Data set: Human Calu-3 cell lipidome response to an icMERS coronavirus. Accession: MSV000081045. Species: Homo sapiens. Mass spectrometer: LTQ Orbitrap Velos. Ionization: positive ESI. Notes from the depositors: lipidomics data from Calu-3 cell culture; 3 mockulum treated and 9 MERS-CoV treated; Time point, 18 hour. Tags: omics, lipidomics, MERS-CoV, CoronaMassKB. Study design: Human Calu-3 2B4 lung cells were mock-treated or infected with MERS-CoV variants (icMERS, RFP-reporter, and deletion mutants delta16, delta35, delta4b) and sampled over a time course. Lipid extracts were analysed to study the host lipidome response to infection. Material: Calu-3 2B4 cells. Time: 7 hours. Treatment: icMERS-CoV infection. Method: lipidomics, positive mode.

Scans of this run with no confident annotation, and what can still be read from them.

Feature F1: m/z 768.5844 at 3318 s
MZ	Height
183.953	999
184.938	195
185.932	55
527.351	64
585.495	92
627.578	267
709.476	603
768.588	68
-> Best ion formula, uncertain: C44H83NO7P+. A better scan would help confirm this. Some main peaks are unassigned, so the spectrum may be mixed.

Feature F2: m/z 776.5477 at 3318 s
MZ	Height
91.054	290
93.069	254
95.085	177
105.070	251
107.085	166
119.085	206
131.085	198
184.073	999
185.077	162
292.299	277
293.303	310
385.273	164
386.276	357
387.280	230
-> Best ion formula, uncertain: C45H77NO7P+. The selected precursor is its M+2 isotope peak.

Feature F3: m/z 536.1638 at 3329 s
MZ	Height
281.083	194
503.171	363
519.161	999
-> Reads as siloxane background ion. A better scan would help confirm this.

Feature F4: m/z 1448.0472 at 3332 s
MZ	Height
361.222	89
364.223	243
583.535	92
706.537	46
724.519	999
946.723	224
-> Best ion formula, uncertain: C82H149N2O14P2+. This ion alone may not settle the call. Some main peaks are unassigned, so the spectrum may be mixed.

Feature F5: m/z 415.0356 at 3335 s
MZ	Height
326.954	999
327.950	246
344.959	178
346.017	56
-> Reads as inorganic or metal-containing ion. A better scan would help confirm this.

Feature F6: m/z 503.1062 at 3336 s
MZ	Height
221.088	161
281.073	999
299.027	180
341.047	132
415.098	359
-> Reads as siloxane background ion. A better scan would help confirm this.

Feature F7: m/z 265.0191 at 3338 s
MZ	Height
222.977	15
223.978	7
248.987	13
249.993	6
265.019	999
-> Reads as inorganic or metal-containing ion.

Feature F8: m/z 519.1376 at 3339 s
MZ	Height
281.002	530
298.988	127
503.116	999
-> Reads as siloxane background ion. A better scan would help confirm this.

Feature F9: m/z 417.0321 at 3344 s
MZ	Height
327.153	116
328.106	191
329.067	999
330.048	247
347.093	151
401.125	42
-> Reads as inorganic or metal-containing ion. A better scan would help confirm this.

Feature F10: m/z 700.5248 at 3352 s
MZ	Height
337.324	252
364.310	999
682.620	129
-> Ion formula C39H75NO7P+; adduct and structure open. Likely class: Glycerophospholipids. A better scan would help confirm this.

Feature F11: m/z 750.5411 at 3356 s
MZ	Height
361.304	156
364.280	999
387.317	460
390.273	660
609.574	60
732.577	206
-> Ion formula C43H77NO7P+; adduct and structure open. A better scan would help confirm this.

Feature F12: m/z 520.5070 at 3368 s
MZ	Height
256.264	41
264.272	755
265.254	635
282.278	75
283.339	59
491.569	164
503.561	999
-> Best ion formula, uncertain: C34H66NO2+. Some main peaks are unassigned, so the spectrum may be mixed.

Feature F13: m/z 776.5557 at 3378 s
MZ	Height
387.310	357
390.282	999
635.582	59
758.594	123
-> Best ion formula, uncertain: C45H79NO7P+. A better scan would help confirm this.

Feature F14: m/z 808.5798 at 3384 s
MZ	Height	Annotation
95.085	54	C7H11+
135.117	45	C10H15+
146.982	999	C2H5NaO4P+
184.073	319
265.252	70	C18H33O+
467.253	83	C23H41NaO6P+
603.533	307
625.515	239
-> A weak lead: PC 36:2, C44H84NO8P, [M+Na]+. A better scan would help confirm this.

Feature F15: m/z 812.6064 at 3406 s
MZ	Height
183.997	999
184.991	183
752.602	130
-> Best ion formula, uncertain: C46H85NO8P+. The selected precursor is its M+2 isotope peak.

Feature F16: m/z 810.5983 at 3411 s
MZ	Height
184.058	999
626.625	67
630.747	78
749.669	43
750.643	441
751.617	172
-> Best ion formula, uncertain: C46H85NO8P+. A better scan would help confirm this.

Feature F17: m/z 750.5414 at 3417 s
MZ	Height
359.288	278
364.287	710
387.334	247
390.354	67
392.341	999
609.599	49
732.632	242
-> A weak lead: PE 38:4, C43H78NO8P, [M+H-H2O]+. A better scan would help confirm this.

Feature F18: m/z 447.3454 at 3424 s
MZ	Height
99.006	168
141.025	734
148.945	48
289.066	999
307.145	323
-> Best ion formula, uncertain: C28H47O4+. A better scan would help confirm this. Some main peaks are unassigned, so the spectrum may be mixed.

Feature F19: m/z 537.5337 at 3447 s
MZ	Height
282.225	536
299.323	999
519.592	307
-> Best ion formula, uncertain: C34H69N2O2+. A better scan would help confirm this. Some main peaks are unassigned, so the spectrum may be mixed.

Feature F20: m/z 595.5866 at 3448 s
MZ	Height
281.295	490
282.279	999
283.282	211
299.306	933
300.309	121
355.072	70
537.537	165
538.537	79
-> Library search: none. Candidate ion formulas, none certain: C36H75N4O2+ (65% of fragment height).

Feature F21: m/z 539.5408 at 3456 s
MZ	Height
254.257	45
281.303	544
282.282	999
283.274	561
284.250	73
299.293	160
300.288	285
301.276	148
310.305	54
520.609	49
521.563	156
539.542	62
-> Best ion formula, uncertain: C34H69N2O2+. The selected precursor is its M+2 isotope peak.

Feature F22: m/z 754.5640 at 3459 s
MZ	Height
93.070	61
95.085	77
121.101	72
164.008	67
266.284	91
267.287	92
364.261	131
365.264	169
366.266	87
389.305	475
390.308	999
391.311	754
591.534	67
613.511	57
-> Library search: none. Formula: undetermined. Small ions: 121.101 C9H13+, 95.085 C7H11+, 93.070 C7H9+.

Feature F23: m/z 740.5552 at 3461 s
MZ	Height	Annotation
93.069	59	C7H9+
95.085	126	C7H11+
97.065	58	C6H9O+
97.101	47	C7H13+
107.085	51	C8H11+
109.101	86	C8H13+
121.101	80	C9H13+
135.117	66	C10H15+
146.982	999	C2H5NaO4P+
279.268	423	C19H35O+
363.289	101	C23H39O3+
535.507	66
557.489	47	C35H66NaO3+
681.482	136	C37H71NaO7P+
-> C40H80NNaO7P+; most likely C40H80NO7P as [M+Na]+. No structure assigned.

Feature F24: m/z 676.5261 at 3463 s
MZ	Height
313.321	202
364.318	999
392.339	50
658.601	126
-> Best ion formula, uncertain: C37H75NO7P+. A better scan would help confirm this.

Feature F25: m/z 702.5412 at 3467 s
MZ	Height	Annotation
339.288	252	C21H39O3+
364.277	999
390.275	221	C20H41NO4P+
684.577	157
-> C39H77NO7P+; most likely C39H76NO7P as [M+H]+. No structure assigned.

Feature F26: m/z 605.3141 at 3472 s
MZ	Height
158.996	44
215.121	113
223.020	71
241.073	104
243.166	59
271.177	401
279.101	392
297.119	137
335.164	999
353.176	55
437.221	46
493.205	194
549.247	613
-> Ion formula C33H51O6P2+; adduct and structure open. A better scan would help confirm this.

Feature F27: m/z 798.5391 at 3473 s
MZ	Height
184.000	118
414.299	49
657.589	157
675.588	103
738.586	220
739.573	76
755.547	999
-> Ion formula C45H78NNaO7P+; adduct and structure open. A better scan would help confirm this. Some main peaks are unassigned, so the spectrum may be mixed.

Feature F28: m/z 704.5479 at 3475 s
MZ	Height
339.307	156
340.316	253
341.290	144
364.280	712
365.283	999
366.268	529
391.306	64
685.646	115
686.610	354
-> Best ion formula, uncertain: C39H77NO7P+. The selected precursor is its M+2 isotope peak.

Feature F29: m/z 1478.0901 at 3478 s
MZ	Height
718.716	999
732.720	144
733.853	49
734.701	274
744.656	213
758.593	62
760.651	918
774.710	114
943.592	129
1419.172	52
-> Best ion formula, uncertain: C82H156N2NaO14P2+. This ion alone may not settle the call. Some main peaks are unassigned, so the spectrum may be mixed.
